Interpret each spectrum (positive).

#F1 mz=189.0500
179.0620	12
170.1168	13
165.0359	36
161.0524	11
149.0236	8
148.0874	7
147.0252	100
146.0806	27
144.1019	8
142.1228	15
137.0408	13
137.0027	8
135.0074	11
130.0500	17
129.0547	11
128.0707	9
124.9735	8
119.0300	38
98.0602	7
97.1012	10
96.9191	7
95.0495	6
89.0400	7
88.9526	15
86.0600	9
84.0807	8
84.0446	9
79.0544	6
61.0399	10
Small ions: 130.0500 C5H8NO3+, 86.0600 C4H8NO+, 84.0446 C4H6NO+. No confident formula. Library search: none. Elutes at 5.2 min.

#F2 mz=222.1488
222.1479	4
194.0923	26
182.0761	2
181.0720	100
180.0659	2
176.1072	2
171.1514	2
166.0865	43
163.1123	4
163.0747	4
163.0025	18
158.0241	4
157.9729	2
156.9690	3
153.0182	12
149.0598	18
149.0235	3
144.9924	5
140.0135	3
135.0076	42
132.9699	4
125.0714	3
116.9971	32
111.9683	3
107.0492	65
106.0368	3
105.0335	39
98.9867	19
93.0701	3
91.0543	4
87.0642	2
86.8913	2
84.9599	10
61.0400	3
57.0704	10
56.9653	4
Ion formula probably C13H20NO2+. Another ion of the same compound would help confirm this. Some main peaks are unassigned, so the spectrum may be mixed. Elutes at 5.3 min.

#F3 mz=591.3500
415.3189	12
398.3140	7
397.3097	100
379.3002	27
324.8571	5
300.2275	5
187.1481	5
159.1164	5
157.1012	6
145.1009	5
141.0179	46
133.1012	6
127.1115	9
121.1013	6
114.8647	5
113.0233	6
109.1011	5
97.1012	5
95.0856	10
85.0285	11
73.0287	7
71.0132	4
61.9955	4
Likely formula C33H50O9 ([M+H]+, ion C33H51O9+). Class: Steroids and steroid derivatives. Confidence 0.77. Elutes at 5.4 min.
Fragment ions: m/z 71.0132 C3H3O2+; m/z 73.0287 C3H5O2+; m/z 85.0285 C4H5O2+; m/z 95.0856 C7H11+; m/z 97.1012 C7H13+; m/z 109.1011 C8H13+; m/z 113.0233 C5H5O3+; m/z 121.1013 C9H13+; m/z 127.1115 C8H15O+; m/z 133.1012 C10H13+; m/z 141.0179 C6H5O4+; m/z 145.1009 C11H13+; m/z 157.1012 C12H13+; m/z 159.1164 C12H15+; m/z 187.1481 C14H19+; m/z 379.3002 C27H39O+; m/z 397.3097 C27H41O2+; m/z 415.3189 C27H43O3+

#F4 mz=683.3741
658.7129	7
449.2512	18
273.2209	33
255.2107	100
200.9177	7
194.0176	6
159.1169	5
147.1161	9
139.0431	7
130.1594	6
Small ions: 159.1169 C12H15+, 130.1594 C8H20N+. No confident formula. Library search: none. Elutes at 5.4 min.

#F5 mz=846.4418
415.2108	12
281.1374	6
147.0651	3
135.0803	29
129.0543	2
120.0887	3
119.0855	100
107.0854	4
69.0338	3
Small ions: 135.0803 C9H11O+, 119.0855 C9H11+. No confident formula. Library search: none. Elutes at 5.5 min.

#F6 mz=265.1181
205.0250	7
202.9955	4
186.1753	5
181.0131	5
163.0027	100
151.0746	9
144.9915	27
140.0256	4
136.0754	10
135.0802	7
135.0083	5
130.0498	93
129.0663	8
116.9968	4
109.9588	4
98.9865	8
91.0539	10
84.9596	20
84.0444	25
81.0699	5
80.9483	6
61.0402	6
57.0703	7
Likely Phenylacetylglutamine, NC(=O)CCC(NC(=O)Cc1ccccc1)C(=O)O (C13H16N2O4, [M+H]+). Class: Carboxylic acids and derivatives. Confidence 0.90. Elutes at 5.5 min.
Fragment ions: m/z 57.0703 C4H9+; m/z 81.0699 C6H9+; m/z 84.0444 C4H6NO+; m/z 91.0539 C7H7+ benzyl/tropylium; m/z 129.0663 C5H9N2O2+; m/z 130.0498 C5H8NO3+ (piece *C(CCC(N)=O)C(=O)O); m/z 135.0802 C9H11O+; m/z 136.0754 C8H10NO+ (piece *NC(=O)Cc1ccccc1); m/z 151.0746 C9H11O2+
Ranked candidates for C13H16N2O4 [M+H]+: Phenylacetylglutamine, NC(=O)CCC(NC(=O)Cc1ccccc1)C(=O)O (90%); none of these (10%)

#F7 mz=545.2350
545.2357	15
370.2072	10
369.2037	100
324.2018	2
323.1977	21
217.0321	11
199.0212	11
Likely formula C27H38O10 ([M+Na]+, ion C27H38NaO10+). Confidence 0.85. Elutes at 5.5 min.
Fragment ions: m/z 199.0212 C6H8NaO6+; m/z 217.0321 C6H10NaO7+; m/z 323.1977 C20H28NaO2+; m/z 369.2037 C21H30NaO4+; m/z 545.2357 C27H38NaO10+ precursor

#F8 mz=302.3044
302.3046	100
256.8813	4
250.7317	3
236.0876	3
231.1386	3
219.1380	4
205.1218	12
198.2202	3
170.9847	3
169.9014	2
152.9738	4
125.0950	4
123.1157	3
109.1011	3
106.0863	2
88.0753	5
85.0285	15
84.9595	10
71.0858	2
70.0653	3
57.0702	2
Ion formula C18H40NO2+; adduct and structure open. This scan alone may not settle the call. Elutes at 5.6 min.

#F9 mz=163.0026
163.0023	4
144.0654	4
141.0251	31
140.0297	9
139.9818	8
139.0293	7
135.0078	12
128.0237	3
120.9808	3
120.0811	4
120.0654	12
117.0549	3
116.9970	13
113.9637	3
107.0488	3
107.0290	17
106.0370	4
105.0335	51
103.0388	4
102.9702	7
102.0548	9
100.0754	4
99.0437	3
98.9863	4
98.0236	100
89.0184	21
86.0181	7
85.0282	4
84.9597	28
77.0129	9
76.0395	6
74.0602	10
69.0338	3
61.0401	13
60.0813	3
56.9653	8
Precursor loses CO to 135.0078, CH2O2 to 116.9970. Small ions: 98.0236 C4H4NO2+. No confident formula. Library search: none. Elutes at 5.9 min.

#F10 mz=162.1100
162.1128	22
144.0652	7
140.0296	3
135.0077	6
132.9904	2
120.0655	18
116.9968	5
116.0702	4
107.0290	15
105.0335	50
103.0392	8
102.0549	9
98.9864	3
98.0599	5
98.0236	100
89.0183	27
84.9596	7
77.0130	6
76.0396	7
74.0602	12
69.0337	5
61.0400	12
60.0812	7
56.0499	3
Small ions: 102.0549 C4H8NO2+. No confident formula. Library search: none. Elutes at 6.7 min.

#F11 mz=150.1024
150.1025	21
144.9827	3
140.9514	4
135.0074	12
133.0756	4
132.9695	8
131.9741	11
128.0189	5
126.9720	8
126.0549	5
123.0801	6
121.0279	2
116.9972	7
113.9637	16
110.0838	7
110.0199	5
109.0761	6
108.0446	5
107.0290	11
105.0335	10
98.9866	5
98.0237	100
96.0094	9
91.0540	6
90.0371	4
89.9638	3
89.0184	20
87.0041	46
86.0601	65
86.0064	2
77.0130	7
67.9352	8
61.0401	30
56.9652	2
Ion formula probably C8H12N3+. The call may need more than this one scan. Some main peaks are unassigned, so the spectrum may be mixed. Elutes at 6.8 min.

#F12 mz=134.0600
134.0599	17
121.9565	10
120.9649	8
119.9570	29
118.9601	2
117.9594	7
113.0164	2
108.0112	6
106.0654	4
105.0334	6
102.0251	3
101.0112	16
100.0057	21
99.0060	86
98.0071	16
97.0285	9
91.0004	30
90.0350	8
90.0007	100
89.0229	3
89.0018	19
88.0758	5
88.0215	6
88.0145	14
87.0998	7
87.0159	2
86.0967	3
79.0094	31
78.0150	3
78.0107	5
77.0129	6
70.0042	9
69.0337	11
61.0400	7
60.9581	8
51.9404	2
Ion formula probably C8H8NO+. Possibly formed in the source. Some main peaks are unassigned, so the spectrum may be mixed. Elutes at 6.8 min.

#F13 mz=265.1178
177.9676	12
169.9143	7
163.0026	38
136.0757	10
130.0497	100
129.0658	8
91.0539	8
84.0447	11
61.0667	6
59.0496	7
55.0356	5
Likely Phenylacetylglutamine, NC(=O)CCC(NC(=O)Cc1ccccc1)C(=O)O (C13H16N2O4, [M+H]+). Class: Carboxylic acids and derivatives. Confidence 0.90. Elutes at 7.0 min.
Fragment ions: m/z 59.0496 C3H7O+; m/z 84.0447 C4H6NO+; m/z 91.0539 C7H7+ benzyl/tropylium; m/z 129.0658 C5H9N2O2+; m/z 130.0497 C5H8NO3+ (piece *C(CCC(N)=O)C(=O)O); m/z 136.0757 C8H10NO+ (piece *NC(=O)Cc1ccccc1)
Ranked candidates for C13H16N2O4 [M+H]+: Phenylacetylglutamine, NC(=O)CCC(NC(=O)Cc1ccccc1)C(=O)O (90%); none of these (10%)

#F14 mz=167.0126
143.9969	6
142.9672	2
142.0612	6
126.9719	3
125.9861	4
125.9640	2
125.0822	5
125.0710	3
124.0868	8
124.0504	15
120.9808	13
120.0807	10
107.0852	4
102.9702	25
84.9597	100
Reads as calcium adduct ion (CaC5H7N2O2+). This scan alone may not settle the call. Confidence 0.84. Elutes at 7.2 min.

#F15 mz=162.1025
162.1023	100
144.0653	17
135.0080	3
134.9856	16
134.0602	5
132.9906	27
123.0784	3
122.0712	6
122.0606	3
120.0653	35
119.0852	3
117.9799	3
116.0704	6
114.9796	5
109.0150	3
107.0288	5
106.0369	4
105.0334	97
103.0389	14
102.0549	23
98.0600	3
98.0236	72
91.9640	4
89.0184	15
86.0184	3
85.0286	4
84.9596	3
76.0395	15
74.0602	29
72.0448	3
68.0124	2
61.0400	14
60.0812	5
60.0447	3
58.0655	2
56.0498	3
Ion formula probably C9H12N3+. The call may need more than this one scan. Some main peaks are unassigned, so the spectrum may be mixed. Elutes at 7.9 min.

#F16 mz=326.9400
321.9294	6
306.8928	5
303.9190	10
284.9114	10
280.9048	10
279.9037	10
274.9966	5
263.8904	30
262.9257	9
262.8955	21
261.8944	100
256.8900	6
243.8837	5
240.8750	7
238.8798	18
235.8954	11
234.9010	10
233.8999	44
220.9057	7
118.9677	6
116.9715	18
Reads as inorganic or metal-containing ion. Confidence 0.80. Elutes at 8.0 min.

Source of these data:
Species: Homo sapiens
Mass spectrometer: Q Exactive
Preparation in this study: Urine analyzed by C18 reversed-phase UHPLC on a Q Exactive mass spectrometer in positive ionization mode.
Run details: clinical group: type 1 diabetes; material: urine; method: C18 RP-UHPLC positive mode, Q Exactive
Project: SEED Grants - - Urine
